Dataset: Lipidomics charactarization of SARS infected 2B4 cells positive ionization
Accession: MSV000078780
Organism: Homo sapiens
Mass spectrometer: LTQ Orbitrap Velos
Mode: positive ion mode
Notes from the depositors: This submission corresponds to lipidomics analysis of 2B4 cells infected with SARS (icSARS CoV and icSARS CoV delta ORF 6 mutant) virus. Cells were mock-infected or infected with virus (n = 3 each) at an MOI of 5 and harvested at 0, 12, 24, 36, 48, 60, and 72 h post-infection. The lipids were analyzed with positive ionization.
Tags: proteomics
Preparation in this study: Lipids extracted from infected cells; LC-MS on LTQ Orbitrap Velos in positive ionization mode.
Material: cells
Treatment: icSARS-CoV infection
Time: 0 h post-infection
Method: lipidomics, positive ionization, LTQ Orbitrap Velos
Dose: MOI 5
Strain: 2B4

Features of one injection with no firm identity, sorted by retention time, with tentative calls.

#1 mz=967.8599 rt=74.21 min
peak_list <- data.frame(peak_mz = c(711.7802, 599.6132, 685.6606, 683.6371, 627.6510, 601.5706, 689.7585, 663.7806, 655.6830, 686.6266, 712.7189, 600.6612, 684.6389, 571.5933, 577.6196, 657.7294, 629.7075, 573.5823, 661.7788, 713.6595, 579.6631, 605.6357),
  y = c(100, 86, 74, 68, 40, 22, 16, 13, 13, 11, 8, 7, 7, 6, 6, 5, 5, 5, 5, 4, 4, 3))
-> Composition C61H116NaO6+; not identified further. A better scan would help confirm this.

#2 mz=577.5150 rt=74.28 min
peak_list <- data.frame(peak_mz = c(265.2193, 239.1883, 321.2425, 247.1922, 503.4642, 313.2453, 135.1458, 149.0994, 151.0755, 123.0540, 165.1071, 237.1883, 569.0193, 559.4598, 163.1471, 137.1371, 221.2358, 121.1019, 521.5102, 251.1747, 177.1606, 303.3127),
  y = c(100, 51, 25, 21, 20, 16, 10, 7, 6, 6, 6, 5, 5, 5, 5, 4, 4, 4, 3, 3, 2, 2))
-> Composition C37H69O4+; not identified further. A better scan would help confirm this.

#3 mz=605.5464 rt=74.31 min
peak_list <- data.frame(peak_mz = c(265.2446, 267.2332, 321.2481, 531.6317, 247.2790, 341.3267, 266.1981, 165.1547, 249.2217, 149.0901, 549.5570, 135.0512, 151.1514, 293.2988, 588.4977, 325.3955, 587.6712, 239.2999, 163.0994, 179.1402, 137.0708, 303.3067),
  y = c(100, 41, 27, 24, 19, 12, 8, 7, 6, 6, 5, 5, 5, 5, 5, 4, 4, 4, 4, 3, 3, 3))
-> Best ion formula, uncertain: C39H73O4+. A better scan would help confirm this.

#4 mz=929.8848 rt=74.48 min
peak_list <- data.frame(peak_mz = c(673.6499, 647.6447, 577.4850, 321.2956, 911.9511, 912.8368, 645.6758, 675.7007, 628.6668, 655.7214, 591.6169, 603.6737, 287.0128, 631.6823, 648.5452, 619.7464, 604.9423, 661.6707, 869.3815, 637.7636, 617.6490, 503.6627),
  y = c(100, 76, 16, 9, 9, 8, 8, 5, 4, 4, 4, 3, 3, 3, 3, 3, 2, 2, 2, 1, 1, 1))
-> Best ion formula, uncertain: C61H117O5+.

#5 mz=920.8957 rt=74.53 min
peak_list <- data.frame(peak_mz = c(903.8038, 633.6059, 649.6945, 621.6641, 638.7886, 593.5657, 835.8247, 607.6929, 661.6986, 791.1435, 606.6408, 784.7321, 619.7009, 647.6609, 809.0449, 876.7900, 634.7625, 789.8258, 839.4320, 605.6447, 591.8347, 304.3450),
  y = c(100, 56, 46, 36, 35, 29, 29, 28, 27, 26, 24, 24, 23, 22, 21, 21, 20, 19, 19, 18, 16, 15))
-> Best ion formula, uncertain: C59H118NO5+.

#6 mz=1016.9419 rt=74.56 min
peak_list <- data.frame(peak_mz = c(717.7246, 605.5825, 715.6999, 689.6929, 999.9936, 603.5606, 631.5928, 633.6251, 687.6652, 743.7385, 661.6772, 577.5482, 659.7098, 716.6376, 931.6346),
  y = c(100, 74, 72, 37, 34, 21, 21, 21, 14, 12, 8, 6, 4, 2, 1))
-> Best ion formula, uncertain: C65H124NO6+. What was isolated is the M+2 isotope of that ion.

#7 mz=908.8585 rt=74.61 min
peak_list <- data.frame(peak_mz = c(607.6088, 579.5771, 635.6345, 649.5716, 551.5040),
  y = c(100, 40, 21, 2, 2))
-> Composition C57H114NO6+; not identified further. A better scan would help confirm this.

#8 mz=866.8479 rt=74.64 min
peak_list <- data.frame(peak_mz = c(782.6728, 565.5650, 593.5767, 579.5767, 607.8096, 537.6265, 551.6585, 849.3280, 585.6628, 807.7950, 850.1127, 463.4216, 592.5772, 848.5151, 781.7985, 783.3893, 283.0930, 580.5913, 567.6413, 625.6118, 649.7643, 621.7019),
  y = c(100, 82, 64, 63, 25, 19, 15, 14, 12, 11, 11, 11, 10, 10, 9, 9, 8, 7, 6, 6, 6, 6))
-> Best ion formula, uncertain: C55H112NO5+.

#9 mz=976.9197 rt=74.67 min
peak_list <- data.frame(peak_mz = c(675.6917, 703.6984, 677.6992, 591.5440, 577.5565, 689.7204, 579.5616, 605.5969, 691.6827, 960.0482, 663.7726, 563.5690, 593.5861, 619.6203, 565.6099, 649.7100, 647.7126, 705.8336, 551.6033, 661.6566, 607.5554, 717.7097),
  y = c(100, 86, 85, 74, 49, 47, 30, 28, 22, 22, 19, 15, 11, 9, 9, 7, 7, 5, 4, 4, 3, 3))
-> Best ion formula, uncertain: C62H122NO6+.

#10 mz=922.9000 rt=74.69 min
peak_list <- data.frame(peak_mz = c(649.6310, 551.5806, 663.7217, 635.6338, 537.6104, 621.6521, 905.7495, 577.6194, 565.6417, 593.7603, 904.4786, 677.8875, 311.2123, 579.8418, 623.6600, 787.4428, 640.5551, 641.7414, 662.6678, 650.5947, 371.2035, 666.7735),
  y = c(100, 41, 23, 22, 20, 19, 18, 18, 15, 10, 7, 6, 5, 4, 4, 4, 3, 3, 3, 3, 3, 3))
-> Best ion formula, uncertain: C59H118NO5+. What was isolated is the M+2 isotope of that ion. Confidence 0.63.

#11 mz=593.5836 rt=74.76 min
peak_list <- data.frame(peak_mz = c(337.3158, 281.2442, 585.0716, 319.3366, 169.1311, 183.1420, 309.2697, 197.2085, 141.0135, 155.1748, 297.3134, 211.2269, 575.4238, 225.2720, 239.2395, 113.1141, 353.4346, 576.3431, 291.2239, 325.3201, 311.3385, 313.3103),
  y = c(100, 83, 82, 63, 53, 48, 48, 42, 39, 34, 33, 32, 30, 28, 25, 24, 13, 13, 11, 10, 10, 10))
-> Best ion formula, uncertain: C39H77O3+. A better scan would help confirm this. Much of the strong signal is not assigned to this ion.

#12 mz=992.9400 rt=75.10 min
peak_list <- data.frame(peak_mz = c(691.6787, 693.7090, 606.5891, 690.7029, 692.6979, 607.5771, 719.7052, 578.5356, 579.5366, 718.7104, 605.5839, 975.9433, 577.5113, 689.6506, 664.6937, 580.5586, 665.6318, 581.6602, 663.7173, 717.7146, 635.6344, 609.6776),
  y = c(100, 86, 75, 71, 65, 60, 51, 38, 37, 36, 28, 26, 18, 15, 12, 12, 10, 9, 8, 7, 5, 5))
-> Best ion formula, uncertain: C63H124NO6+. What was isolated is the M+2 isotope of that ion. Confidence 0.72.

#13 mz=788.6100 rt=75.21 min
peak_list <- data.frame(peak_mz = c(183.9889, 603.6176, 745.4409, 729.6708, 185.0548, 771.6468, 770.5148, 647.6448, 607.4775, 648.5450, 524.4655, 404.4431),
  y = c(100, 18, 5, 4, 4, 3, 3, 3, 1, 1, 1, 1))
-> Best ion formula, uncertain: C44H87NO8P+. A better scan would help confirm this.

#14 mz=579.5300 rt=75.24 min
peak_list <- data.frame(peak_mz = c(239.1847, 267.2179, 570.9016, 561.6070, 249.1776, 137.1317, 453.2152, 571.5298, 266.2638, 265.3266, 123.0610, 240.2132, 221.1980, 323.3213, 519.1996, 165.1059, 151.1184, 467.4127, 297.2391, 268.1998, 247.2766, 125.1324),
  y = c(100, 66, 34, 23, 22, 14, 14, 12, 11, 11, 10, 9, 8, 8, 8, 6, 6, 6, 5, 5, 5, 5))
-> Best ion formula, uncertain: C37H71O4+. A better scan would help confirm this.

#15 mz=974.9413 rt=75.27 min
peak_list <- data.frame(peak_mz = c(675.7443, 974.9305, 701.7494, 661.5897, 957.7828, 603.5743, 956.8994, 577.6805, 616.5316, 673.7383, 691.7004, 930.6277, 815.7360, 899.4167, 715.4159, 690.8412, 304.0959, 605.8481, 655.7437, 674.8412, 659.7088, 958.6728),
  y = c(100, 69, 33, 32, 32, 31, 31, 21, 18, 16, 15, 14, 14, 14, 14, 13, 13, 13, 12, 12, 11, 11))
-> Best ion formula, uncertain: C63H124NO5+. A better scan would help confirm this.
